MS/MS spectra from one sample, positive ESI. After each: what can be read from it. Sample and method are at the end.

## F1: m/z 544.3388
88.0397 , 42 "C3H6NO2+"
95.0861 , 38
104.1050 , 18
106.0491 , 42 "C3H8NO3+"
125.0011 , 95 "C2H6O4P+"
184.0386 , 24
184.0750 , 999
185.0758 , 54
287.2438 , 33
361.2759 , 175 "C23H37O3+"
505.2413 , 21
507.5095 , 45
528.2745 , 37
544.3418 , 517 "C28H51NO7P+ precursor"
Call: Likely the lipid LPC 20:4 (C28H50NO7P, [M+H]+). Estimated probability 0.79. Elutes at 224 s.

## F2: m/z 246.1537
76.0171 , 21
87.0276 , 42 "C4H7S+"
88.0236 , 20 "C3H6NS+"
118.9684 , 16
142.1602 , 131 "C9H20N+"
143.1626 , 24
194.9591 , 19
200.1510 , 68
201.1562 , 17
203.1538 , 18
214.8647 , 22
229.1272 , 104 "C12H21O2S+"
230.1303 , 16
246.1541 , 999 "C12H24NO2S+ precursor"
Call: Likely formula C12H23NO2S ([M+H]+, ion C12H24NO2S+). This scan alone may not settle the call. Estimated probability 0.70. Elutes at 161 s.

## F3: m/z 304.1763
105.0700 , 52 "C8H9+"
113.0592 , 999 "C6H9O2+"
114.0637 , 155
121.0657 , 45 "C8H9O+"
144.0086 , 67
153.9162 , 73
157.0143 , 51 "C6H5O5+"
173.0576 , 46
174.1238 , 54
200.9636 , 46
201.1610 , 58
205.0429 , 48
239.0050 , 46
280.2418 , 49
Call: Ion formula probably C14H26NO6+. This scan alone may not settle the call. Estimated probability 0.88. Elutes at 180 s.

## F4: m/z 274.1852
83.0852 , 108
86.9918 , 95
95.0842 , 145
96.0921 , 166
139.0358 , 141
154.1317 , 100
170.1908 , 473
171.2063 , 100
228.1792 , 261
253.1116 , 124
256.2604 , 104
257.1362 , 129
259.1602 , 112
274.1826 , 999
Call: Ion formula C14H28NO2S+; adduct and structure open. This scan alone may not settle the call. Elutes at 187 s.

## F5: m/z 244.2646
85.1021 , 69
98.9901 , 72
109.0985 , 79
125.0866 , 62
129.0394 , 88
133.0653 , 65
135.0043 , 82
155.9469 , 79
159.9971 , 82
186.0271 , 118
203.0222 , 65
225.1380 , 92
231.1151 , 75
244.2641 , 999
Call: Ion formula probably C15H34NO+. This scan alone may not settle the call. Elutes at 182 s.

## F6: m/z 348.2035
111.9878 , 73
113.0611 , 999 "C6H9O2+"
114.0547 , 116
136.0565 , 73
158.1294 , 73
159.1184 , 103 "C12H15+"
170.9823 , 112
260.0995 , 75
269.9989 , 64
279.1441 , 69 "C12H23O7+"
300.0442 , 64
300.1302 , 67
327.1396 , 69
348.2078 , 251
Call: Ion formula probably C16H30NO7+. Estimated probability 0.57. Elutes at 180 s.
Ranked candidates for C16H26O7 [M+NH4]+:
  Tetraethylene glycol dimethacrylate, C=C(C)C(=O)OCCOCCOCCOCCOC(=O)C(=C)C 0.39
  none of these 0.61

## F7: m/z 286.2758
90.9343 , 10
95.0155 , 10
100.0750 , 36 "C5H10NO+"
101.0804 , 9
194.1085 , 9
200.7594 , 11
226.2553 , 13
252.9314 , 9
268.1519 , 9
268.2222 , 33
268.2657 , 807 "C17H34NO+"
269.2274 , 13
269.2698 , 179
286.2751 , 999 "C17H36NO2+ precursor"
Call: Likely formula C17H35NO2 ([M+H]+, ion C17H36NO2+). Estimated probability 0.90. Elutes at 196 s.

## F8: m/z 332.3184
88.0756 , 50 "C4H10NO+"
149.0589 , 44
169.9915 , 28
200.9202 , 23
263.1376 , 22
270.2422 , 22 "C16H32NO2+"
270.2806 , 188 "C17H36NO+"
271.2541 , 19
271.2813 , 37
277.2287 , 18
313.1951 , 23
315.2967 , 26
319.0283 , 24
332.3180 , 999 "C19H42NO3+ precursor"
Call: Ion formula probably C19H42NO3+. This scan alone may not settle the call. Estimated probability 0.79. Elutes at 189 s.

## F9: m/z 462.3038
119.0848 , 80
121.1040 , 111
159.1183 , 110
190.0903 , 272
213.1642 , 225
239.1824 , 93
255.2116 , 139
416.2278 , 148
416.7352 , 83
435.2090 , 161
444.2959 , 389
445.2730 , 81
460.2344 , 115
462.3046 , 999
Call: Mass differences fit H2O to 444.2959. Elutes at 189 s.

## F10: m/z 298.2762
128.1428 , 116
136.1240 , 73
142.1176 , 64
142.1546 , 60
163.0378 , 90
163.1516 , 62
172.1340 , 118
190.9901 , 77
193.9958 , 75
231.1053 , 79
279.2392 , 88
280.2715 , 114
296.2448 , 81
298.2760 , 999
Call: Ion formula probably C18H36NO2+. Elutes at 169 s.

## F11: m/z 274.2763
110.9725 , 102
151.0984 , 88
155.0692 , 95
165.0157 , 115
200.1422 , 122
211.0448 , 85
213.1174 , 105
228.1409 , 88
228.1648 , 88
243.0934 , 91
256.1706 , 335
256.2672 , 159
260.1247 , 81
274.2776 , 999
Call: Ion formula probably C16H36NO2+. This scan alone may not settle the call. Elutes at 178 s.

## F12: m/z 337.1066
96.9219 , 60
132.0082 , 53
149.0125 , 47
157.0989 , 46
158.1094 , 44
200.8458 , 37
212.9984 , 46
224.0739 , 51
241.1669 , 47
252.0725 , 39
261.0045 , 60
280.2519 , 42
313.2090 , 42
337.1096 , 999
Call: Ion formula C18H18NaO5+; adduct and structure open. Another ion of the same compound would help confirm this. Elutes at 165 s.

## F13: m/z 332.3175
85.1031 , 18 "C6H13+"
118.0871 , 22 "C5H12NO2+"
122.0800 , 37 "C4H12NO3+"
133.0893 , 15
154.9468 , 17
270.2740 , 22
283.1246 , 13
284.2330 , 13
284.2972 , 315 "C18H38NO+"
285.2961 , 19
296.0074 , 12
314.3080 , 16 "C19H40NO2+"
330.3635 , 12
332.3184 , 999 "C19H42NO3+ precursor"
Call: Ion formula probably C19H42NO3+. This scan alone may not settle the call. Estimated probability 0.81. Elutes at 226 s.

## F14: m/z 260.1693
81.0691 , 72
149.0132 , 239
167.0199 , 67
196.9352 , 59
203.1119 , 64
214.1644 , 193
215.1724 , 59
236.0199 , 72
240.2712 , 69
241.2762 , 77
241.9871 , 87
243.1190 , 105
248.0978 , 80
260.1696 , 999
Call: Ion formula probably C13H26NO2S+. This scan alone may not settle the call. Elutes at 174 s.

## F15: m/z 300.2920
81.0685 , 77 "C6H9+"
88.0770 , 123 "C4H10NO+"
106.0869 , 111 "C4H12NO2+"
119.0539 , 45
129.0562 , 46
135.0840 , 191
241.2082 , 80
241.2245 , 88
252.2680 , 83 "C17H34N+"
264.2779 , 55
282.2484 , 63
282.2793 , 999 "C18H36NO+"
283.2888 , 103
300.2931 , 58 "C18H38NO2+ precursor"
Call: Likely formula C18H37NO2 ([M+H]+, ion C18H38NO2+). Estimated probability 0.77. Elutes at 215 s.

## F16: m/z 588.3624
188.1060 , 220
216.0981 , 999 "C8H14N3O4+"
217.0835 , 718 "C8H13N2O5+"
234.1108 , 509
268.2288 , 602 "C16H30NO2+"
286.1046 , 235 "C11H16N3O6+"
304.1161 , 355
321.1506 , 386 "C21H21O3+"
354.2801 , 370
465.3069 , 474
483.3175 , 474 "C24H43N4O6+"
553.3179 , 428
570.3568 , 806 "C27H48N5O8+"
588.3654 , 949 "C27H50N5O9+ precursor"
Call: Likely formula C27H49N5O9 ([M+H]+, ion C27H50N5O9+). This scan alone may not settle the call. Estimated probability 0.74. Elutes at 194 s.

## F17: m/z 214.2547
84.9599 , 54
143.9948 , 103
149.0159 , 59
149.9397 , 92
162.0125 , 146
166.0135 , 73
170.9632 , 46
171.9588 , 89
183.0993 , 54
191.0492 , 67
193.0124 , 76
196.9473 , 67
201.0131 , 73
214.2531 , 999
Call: Ion formula probably C14H32N+. This scan alone may not settle the call. Elutes at 208 s.

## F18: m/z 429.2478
181.0523 , 165 "C9H9O4+"
191.1082 , 213 "C12H15O2+"
195.1015 , 167 "C11H15O3+"
209.1203 , 601 "C12H17O3+"
219.1084 , 97
221.7533 , 74
237.1156 , 999 "C13H17O4+"
293.1761 , 762 "C17H25O4+"
326.1320 , 76
353.1072 , 72
411.2389 , 710 "C22H35O7+"
412.2388 , 122
426.2248 , 81
429.2498 , 382 "C22H37O8+ precursor"
Call: Likely formula C22H36O8 ([M+H]+, ion C22H37O8+). Estimated probability 0.87. Elutes at 171 s.

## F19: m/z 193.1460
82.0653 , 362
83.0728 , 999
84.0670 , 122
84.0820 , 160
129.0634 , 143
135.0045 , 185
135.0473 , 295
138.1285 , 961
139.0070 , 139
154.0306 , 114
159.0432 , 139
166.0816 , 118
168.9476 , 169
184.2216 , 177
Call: Fragments with one fitting formula: 84.0820 C5H10N+. Commonly read as 84.0820 (lysine or pipecolate immonium), though other structures fit. Elutes at 182 s.

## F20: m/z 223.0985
85.0919 , 79
149.0246 , 999 "C8H5O3+"
155.9716 , 71
161.0305 , 71
164.9833 , 63
167.0355 , 228 "C8H7O4+"
168.0660 , 134
180.9421 , 55
180.9919 , 90
181.9871 , 145
182.9514 , 75
184.9858 , 83
198.9374 , 126
202.0011 , 138
Call: Likely formula C12H14O4 ([M+H]+, ion C12H15O4+). Likely class: Benzene and substituted derivatives. This scan alone may not settle the call. Estimated probability 0.79. Elutes at 166 s.

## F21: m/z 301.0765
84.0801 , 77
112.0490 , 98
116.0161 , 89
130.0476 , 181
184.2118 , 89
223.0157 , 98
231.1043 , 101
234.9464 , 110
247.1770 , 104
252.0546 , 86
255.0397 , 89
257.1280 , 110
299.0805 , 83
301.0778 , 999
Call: Fragments with one fitting formula: 84.0801 C5H10N+. Commonly read as 84.0801 (lysine or pipecolate immonium), though other structures fit. Elutes at 175 s.

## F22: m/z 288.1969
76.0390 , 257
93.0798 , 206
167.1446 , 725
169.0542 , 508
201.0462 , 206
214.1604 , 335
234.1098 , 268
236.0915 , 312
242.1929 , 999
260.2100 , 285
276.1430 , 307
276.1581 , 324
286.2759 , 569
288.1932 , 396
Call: Ion formula probably C18H26NO2+. Much of the strong signal is not assigned to this ion. Elutes at 217 s.

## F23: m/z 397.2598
101.0600 , 72 "C5H9O2+"
107.0510 , 55 "C7H7O+"
119.0730 , 71
149.0597 , 254 "C9H9O2+"
163.1136 , 311 "C11H15O+"
205.1248 , 51 "C13H17O2+"
219.1761 , 343 "C15H23O+"
267.1237 , 832 "C14H19O5+"
268.1266 , 104
285.1352 , 999 "C14H21O6+"
286.1381 , 169
323.1878 , 226 "C18H27O5+"
341.1983 , 498 "C18H29O6+"
342.2011 , 46
Call: Tentatively CC(C)(C)c1cc(CCC(=O)OCC(CO)(CO)CO)cc(C(C)(C)C)c1O or a related isomer (C22H36O6, [M+H]+). Likely class: Fatty Acyls. Estimated probability 0.53. Elutes at 190 s.
Ranked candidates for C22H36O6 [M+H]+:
  CC(C)(C)c1cc(CCC(=O)OCC(CO)(CO)CO)cc(C(C)(C)C)c1O 0.45
  none of these 0.55

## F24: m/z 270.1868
128.9860 , 60
132.0851 , 58
139.0723 , 58
149.1241 , 75
158.0917 , 60
175.0370 , 75
175.9179 , 87
176.1165 , 84
176.1440 , 999 "C12H18N+"
177.1460 , 149
192.2189 , 60
223.0528 , 69
254.2506 , 113
270.1882 , 191 "C18H24NO+ precursor"
Call: Likely formula C18H23NO ([M+H]+, ion C18H24NO+). This scan alone may not settle the call. Estimated probability 0.76. Elutes at 167 s.

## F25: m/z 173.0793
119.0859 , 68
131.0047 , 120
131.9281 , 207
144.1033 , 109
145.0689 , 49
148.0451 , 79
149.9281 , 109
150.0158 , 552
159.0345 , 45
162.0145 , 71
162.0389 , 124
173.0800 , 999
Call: Ion formula probably C6H14NaO4+. Another ion of the same compound would help confirm this. Elutes at 168 s.

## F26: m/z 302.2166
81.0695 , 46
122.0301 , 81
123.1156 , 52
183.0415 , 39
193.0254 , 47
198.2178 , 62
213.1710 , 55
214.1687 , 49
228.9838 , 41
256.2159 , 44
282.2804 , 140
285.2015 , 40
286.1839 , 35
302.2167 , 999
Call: Ion formula probably C16H32NO2S+. This scan alone may not settle the call. Elutes at 219 s.

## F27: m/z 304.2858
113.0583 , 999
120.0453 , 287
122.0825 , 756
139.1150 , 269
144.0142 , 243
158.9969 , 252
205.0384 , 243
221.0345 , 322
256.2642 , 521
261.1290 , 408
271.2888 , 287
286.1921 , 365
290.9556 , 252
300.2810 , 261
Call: Ranked ion formulas (unconfirmed): C17H38NO3+ (score 0.19, explains 36%). Elutes at 182 s.

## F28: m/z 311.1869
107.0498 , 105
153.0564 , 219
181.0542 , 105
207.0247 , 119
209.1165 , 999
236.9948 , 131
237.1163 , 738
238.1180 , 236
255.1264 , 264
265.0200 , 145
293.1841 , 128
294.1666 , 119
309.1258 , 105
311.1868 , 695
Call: Mass differences fit C4H8 to 255.1264. Elutes at 188 s.

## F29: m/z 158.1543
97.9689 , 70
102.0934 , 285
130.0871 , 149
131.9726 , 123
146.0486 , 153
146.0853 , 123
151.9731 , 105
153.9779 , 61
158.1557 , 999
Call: Ion formula probably C9H20NO+. Elutes at 173 s.

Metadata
Source: Mus musculus
Instrument: Bruker impact HD (Q-TOF)
Preparation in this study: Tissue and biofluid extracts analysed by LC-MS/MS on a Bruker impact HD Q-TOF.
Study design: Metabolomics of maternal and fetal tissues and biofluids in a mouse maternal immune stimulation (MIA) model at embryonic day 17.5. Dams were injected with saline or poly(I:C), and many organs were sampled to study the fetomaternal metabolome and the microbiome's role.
Time: embryonic day 17.5
Treatment: poly(I:C) (maternal immune stimulation)
Material: fetal brain
Study: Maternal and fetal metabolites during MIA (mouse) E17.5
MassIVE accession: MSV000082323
